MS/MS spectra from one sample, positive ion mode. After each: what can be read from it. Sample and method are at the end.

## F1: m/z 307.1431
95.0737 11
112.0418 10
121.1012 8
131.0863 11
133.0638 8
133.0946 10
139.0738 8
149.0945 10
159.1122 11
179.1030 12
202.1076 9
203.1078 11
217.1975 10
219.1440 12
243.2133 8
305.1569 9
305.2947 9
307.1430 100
Best ion formula, uncertain: C15H25NaO3P+. Another ion of the same compound would help confirm this. Observed at 6.1 min.

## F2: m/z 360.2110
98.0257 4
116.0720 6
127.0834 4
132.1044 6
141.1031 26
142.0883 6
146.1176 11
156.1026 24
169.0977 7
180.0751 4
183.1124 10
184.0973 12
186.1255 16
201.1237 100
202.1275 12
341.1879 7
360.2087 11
Best ion formula, uncertain: C16H30N3O6+. This scan alone may not settle the call. Confidence 0.78. Observed at 3.0 min.
Fragment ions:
201.1237 C9H17N2O3+
184.0973 C9H14NO3+
183.1124 C9H15N2O2+
169.0977 C8H13N2O2+
156.1026 C8H14NO2+
146.1176 C7H16NO2+
141.1031 C7H13N2O+
116.0720 C5H10NO2+

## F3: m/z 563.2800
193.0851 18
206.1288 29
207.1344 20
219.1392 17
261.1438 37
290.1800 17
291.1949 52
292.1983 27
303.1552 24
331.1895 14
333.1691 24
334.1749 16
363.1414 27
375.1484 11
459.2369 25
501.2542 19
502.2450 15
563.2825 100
No annotation. Observed at 5.1 min.

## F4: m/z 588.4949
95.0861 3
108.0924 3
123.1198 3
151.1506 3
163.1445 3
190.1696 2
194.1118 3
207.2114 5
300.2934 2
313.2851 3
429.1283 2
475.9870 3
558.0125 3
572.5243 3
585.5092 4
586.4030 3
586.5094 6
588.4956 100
Best ion formula, uncertain: C35H67NNaO4+. Another ion of the same compound would help confirm this. Observed at 9.4 min.

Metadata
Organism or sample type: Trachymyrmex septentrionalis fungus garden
Instrument: maXis
Extract: dichloromethane:methanol 2:1
Method: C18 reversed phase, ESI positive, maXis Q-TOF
Material: fungus garden
Dataset: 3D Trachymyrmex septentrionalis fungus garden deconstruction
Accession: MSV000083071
